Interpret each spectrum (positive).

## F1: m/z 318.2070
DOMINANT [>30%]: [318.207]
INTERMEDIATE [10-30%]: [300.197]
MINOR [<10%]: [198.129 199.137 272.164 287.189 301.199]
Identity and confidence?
The ion is C19H28NO3+. A better scan would help confirm this. Observed at 205 s.

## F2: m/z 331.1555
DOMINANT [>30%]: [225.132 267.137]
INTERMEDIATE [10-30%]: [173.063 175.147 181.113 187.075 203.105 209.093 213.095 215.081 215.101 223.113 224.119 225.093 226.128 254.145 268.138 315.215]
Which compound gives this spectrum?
The ion is C19H23O5+. A better scan would help confirm this. Observed at 225 s.

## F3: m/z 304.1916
DOMINANT [>30%]: [286.181 [C18H24NO2+ (H2O lost)] 287.184]
INTERMEDIATE [10-30%]: [212.100 212.146 217.123 [C14H17O2+ (C4H9NO lost)] 227.148 259.233 304.190 [precursor]]
MINOR [<10%]: [165.066 171.091 171.115 193.015 201.027 211.101 213.152 215.095 257.231 276.132]
Identity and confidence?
Tentative composition C18H26NO3+. A better scan would help confirm this. (p = 0.80). Observed at 202 s.

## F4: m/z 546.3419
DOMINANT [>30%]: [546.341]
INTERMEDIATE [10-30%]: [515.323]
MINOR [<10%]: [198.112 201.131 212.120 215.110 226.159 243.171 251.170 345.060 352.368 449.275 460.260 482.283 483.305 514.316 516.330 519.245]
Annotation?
Neutral losses: CH2O to 516.330, CH4O to 514.316. Observed at 229 s.

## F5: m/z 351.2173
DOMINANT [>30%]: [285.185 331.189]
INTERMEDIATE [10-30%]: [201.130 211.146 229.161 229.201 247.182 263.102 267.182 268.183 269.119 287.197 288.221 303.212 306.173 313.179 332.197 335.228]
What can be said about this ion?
Tentative composition C20H31O5+. Much of the strong signal is not assigned to this ion. Observed at 242 s.

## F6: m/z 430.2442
DOMINANT [>30%]: [216.122 [C10H18NO4+]]
INTERMEDIATE [10-30%]: [217.126 242.137]
MINOR [<10%]: [191.071 227.149 241.086 253.098 266.035 272.102 285.038 285.079 297.185 [C20H25O2+ (CH11NO6 lost)] 299.160 323.043 338.094 350.130 354.090 428.203]
What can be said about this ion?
[M+H]+ of C21H35NO8; best candidate, uncertain: COC(=O)CCC(=O)OCCN1C(C)(C)CC(OC(=O)CCC(=O)OC)CC1(C)C. A better scan would help confirm this. (p = 0.58). Observed at 206 s.
Candidates for C21H35NO8 [M+H]+, with the chance of each: COC(=O)CCC(=O)OCCN1C(C)(C)CC(OC(=O)CCC(=O)OC)CC1(C)C (0.58) | other (0.42)

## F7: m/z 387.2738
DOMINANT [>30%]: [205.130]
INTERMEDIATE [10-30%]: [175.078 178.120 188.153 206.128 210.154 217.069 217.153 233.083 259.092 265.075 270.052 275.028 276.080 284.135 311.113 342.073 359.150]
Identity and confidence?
Tentative composition C20H36N4NaO2+. A better scan would help confirm this. Observed at 217 s.

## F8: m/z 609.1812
DOMINANT [>30%]: [301.076 [C9H17O11+]]
INTERMEDIATE [10-30%]: [197.098 302.076 329.136 399.082 410.160]
MINOR [<10%]: [257.115 276.907 309.168 [C17H25O5+] 315.131 328.071 337.125 344.980 348.187 349.052 383.206 545.121 593.158]
Identity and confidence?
The ion is C28H33O15+. A better scan would help confirm this. (p = 0.96). Observed at 215 s.

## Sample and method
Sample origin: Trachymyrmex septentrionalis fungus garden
MS platform: maXis
Study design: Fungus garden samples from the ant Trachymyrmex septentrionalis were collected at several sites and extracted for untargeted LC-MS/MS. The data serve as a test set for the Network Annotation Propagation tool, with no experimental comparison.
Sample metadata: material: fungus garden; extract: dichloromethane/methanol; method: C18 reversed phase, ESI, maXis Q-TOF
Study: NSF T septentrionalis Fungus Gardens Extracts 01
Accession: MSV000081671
